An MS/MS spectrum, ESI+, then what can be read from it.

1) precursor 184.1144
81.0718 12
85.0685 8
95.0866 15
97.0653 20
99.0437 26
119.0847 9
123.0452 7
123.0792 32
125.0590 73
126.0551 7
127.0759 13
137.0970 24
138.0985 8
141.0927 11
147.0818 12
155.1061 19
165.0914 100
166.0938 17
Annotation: Not annotated. Observed at 1.4 min.
